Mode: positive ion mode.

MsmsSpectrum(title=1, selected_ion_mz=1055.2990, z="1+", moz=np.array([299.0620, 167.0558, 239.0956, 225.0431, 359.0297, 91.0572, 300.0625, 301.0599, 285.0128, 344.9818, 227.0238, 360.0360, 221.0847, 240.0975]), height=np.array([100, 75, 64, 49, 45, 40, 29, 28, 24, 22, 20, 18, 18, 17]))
Reads as siloxane background ion. Confidence 0.95. Eluted at 1469 s.

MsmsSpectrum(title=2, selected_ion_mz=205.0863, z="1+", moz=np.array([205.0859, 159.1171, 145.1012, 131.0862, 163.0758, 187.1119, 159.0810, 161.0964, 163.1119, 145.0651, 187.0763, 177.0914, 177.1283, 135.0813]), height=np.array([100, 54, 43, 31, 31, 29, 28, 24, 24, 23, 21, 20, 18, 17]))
Composition C12H13O3+; not identified further. Confidence 0.99. Eluted at 1512 s.
Peak formulas, by exact mass: 205.0859 C12H13O3+ (precursor) | 187.0763 C12H11O2+ loss of H2O | 177.0914 C11H13O2+ loss of CO | 163.0758 C10H11O2+ loss of C2H2O | 161.0964 C11H13O+ loss of CO2 | 159.0810 C11H11O+ loss of CH2O2 | 145.0651 C10H9O+ loss of C2H4O2 | 135.0813 C9H11O+ loss of C3H2O2 | 131.0862 C10H11+ loss of C2H2O3

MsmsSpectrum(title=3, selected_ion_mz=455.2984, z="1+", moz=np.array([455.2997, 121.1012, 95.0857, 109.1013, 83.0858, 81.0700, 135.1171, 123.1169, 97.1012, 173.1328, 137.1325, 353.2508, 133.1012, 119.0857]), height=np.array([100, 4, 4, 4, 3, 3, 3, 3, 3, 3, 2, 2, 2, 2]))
Best ion formula, uncertain: C23H44NaO7+. This ion alone may not settle the call. Confidence 0.87. Eluted at 1279 s.
Peak formulas, by exact mass: 455.2997 C23H44NaO7+ (precursor) | 173.1328 C13H17+ | 137.1325 C10H17+ | 135.1171 C10H15+ | 133.1012 C10H13+ | 123.1169 C9H15+ | 121.1012 C9H13+ | 119.0857 C9H11+ | 109.1013 C8H13+ | 97.1012 C7H13+ | 95.0857 C7H11+ | 83.0858 C6H11+ | 81.0700 C6H9+

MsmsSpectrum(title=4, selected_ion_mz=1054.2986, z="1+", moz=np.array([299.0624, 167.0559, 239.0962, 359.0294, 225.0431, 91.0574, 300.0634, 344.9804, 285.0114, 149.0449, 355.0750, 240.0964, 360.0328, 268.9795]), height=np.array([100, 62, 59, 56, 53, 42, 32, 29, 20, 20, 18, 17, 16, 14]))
Reads as siloxane background ion. Confidence 0.95. Eluted at 1421 s.

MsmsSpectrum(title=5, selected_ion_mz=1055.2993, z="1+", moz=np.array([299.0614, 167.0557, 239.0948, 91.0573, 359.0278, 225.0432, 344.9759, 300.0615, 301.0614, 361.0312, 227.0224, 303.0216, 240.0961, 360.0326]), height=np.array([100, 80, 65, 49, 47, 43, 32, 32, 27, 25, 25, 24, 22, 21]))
Reads as siloxane background ion. Confidence 0.95. Eluted at 1430 s.

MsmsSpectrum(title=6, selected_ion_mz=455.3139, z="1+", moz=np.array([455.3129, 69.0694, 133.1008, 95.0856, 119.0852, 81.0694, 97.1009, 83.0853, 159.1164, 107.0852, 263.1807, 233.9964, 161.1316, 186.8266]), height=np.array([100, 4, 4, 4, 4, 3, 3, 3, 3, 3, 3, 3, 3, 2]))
Best ion formula, uncertain: C27H44NaO4+. Confidence 0.57. Eluted at 1318 s.
Peak formulas, by exact mass: 455.3129 C27H44NaO4+ (precursor) | 161.1316 C12H17+ | 159.1164 C12H15+ | 133.1008 C10H13+ | 119.0852 C9H11+ | 107.0852 C8H11+ | 97.1009 C7H13+ | 95.0856 C7H11+ | 83.0853 C6H11+ | 81.0694 C6H9+ | 69.0694 C5H9+

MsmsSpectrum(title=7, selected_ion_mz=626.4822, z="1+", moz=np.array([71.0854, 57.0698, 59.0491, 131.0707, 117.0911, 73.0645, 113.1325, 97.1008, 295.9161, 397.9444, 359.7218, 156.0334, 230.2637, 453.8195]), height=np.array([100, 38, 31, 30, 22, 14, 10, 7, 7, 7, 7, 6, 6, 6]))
Ion C32H68NO10+, likely [M+NH4]+ of C32H64O10; structure open. Confidence 0.72. Eluted at 1295 s.
Peak formulas, by exact mass: 131.0707 C6H11O3+ | 117.0911 C6H13O2+ | 113.1325 C8H17+ | 97.1008 C7H13+ | 73.0645 C4H9O+ | 71.0854 C5H11+ | 59.0491 C3H7O+ | 57.0698 C4H9+

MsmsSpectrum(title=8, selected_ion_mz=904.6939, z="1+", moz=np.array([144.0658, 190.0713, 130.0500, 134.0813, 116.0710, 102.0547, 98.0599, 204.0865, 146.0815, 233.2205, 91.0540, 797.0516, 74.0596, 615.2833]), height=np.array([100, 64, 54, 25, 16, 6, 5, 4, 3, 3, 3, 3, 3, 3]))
By mass alone: 144.0658 C6H10NO3+, 134.0813 C5H12NO3+, 130.0500 C5H8NO3+, 116.0710 C5H10NO2+, 102.0547 C4H8NO2+, 98.0599 C5H8NO+. Eluted at 1286 s.

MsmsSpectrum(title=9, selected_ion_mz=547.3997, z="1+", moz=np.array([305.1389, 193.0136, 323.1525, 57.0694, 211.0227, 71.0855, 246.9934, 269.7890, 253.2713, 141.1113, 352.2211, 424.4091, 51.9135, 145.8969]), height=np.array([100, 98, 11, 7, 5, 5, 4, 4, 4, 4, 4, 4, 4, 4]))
Ion C33H55O6+, likely [M+H]+ of C33H54O6; structure open. Likely class: Benzene and substituted derivatives. Confidence 0.96. Eluted at 1470 s.
Peak formulas, by exact mass: 305.1389 C17H21O5+ | 193.0136 C9H5O5+ | 71.0855 C5H11+ | 57.0694 C4H9+
Ranked candidates for C33H54O6 [M+H]+: Tris(2-ethylhexyl)trimellitate, CCCCC(CC)COC(=O)c1ccc(C(=O)OCC(CC)CCCC)c(C(=O)OCC(CC)CCCC)c1 (0.30) | tris(6-methylheptyl) benzene-1,2,4-tricarboxylate, CC(C)CCCCCOC(=O)c1ccc(C(=O)OCCCCCC(C)C)c(C(=O)OCCCCCC(C)C)c1 (0.12) | trioctyl benzene-1,2,4-tricarboxylate, CCCCCCCCOC(=O)c1ccc(C(=O)OCCCCCCCC)c(C(=O)OCCCCCCCC)c1 (0.11) | tris(2-ethylhexyl) benzene-1,2,3-tricarboxylate, CCCCC(CC)COC(=O)c1cccc(C(=O)OCC(CC)CCCC)c1C(=O)OCC(CC)CCCC (0.04) | tris(6-methylheptyl) benzene-1,2,3-tricarboxylate, CC(C)CCCCCOC(=O)c1cccc(C(=O)OCCCCCC(C)C)c1C(=O)OCCCCCC(C)C (0.04) | something else (0.39)

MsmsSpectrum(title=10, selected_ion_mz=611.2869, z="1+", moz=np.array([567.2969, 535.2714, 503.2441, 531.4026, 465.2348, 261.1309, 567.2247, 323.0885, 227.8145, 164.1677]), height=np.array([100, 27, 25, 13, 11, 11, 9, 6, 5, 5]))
Best ion formula, uncertain: C35H39N4O6+. Likely class: Tetrapyrroles and derivatives. Confidence 0.73. Eluted at 1265 s.
Peak formulas, by exact mass: 567.2969 C34H39N4O4+ loss of CO2 | 567.2247 C32H31N4O6+ loss of C3H8 | 535.2714 C33H35N4O3+ loss of C2H4O3
Ranked candidates for C35H38N4O6 [M+H]+: CCC1c2cc3[nH]c4c(c3C)C(=O)C(C(=O)O)c4c3nc(cc4[nH]c(cc(n2)C1C)c(C(C)=O)c4C)C(C)C3CCC(=O)OC (0.33) | C=Cc1c(C)c2cc3nc(c(CC(=O)OC)c4nc(cc5[nH]c(cc1[nH]2)c(C)c5CC)C(C)=C4C(=O)O)C(CCC(=O)O)C3C (0.10) | CCc1c(C)c2[nH]c1=Cc1[nH]c3c(c1C)C(=O)C(C(=O)OC)C3=C1NC(=Cc3[nH]c(c(C=O)c3C)C=2)C(C)C1CCC(=O)OC (0.05) | CCC1c2cc3[nH]c4c(c3C)C(=O)C(C(=O)OC)c4c3nc(cc4[nH]c(cc(n2)C1C)c(C(C)=O)c4C)C(C)C3CCC(=O)O (0.05) | something else (0.47)

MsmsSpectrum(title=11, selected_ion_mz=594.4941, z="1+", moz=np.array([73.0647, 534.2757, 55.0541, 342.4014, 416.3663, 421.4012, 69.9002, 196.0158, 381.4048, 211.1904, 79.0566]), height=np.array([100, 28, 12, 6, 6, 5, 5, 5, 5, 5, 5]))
Best ion formula, uncertain: C32H68NO8+. This ion alone may not settle the call. Confidence 0.50. Eluted at 1276 s.
Peak formulas, by exact mass: 73.0647 C4H9O+ | 55.0541 C4H7+

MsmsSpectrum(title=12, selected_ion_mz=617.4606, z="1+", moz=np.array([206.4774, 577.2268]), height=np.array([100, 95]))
Composition C32H66NaO9+; not identified further. This ion alone may not settle the call. Eluted at 1283 s.

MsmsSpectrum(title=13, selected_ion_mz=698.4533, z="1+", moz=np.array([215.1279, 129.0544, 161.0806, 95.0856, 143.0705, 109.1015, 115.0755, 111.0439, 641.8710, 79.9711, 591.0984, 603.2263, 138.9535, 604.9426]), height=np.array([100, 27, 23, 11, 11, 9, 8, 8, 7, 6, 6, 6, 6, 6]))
By mass alone: 143.0705 C7H11O3+, 129.0544 C6H9O3+, 115.0755 C6H11O2+, 111.0439 C6H7O2+, 109.1015 C8H13+, 95.0856 C7H11+. Formula candidates: C43H60N3O5+ 0.13. Eluted at 1397 s.

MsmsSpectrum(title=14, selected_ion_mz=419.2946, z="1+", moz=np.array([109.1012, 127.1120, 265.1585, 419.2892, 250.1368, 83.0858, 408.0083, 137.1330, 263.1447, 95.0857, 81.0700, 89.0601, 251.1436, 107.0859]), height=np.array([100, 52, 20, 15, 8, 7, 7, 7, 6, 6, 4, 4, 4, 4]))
Formula candidates: C29H39O2+ 0.80. If C29H39O2+: fragments: 265.1585 C19H21O+, 251.1436 C18H19O+, 137.1330 C10H17+, 127.1120 C8H15O+, 109.1012 C8H13+, 95.0857 C7H11+, 83.0858 C6H11+, 81.0700 C6H9+. Eluted at 1307 s.

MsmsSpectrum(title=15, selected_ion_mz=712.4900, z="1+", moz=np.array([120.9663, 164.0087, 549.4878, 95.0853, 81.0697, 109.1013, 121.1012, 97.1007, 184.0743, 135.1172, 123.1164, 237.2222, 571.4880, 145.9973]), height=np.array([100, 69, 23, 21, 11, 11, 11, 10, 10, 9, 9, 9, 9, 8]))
Composition C37H72NNaO8P+; not identified further. Likely class: Glycerophospholipids. Confidence 0.97. Eluted at 1492 s.
Peak formulas, by exact mass: 549.4878 C35H65O4+ | 237.2222 C16H29O+ | 164.0087 C2H8NNaO4P+ | 145.9973 C2H6NNaO3P+ | 135.1172 C10H15+ | 123.1164 C9H15+ | 121.1012 C9H13+ | 109.1013 C8H13+ | 97.1007 C7H13+ | 95.0853 C7H11+ | 81.0697 C6H9+

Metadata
Source given for the study: environmental samples
Instrument: Q Exactive
Study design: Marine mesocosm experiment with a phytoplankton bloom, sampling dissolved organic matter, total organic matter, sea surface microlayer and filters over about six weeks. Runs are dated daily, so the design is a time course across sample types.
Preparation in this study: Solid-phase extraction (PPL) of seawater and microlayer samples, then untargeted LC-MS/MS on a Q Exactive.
Extract: solid-phase extraction (PPL)
Setting: seaspray mesocosm
Material: total organic matter
Study: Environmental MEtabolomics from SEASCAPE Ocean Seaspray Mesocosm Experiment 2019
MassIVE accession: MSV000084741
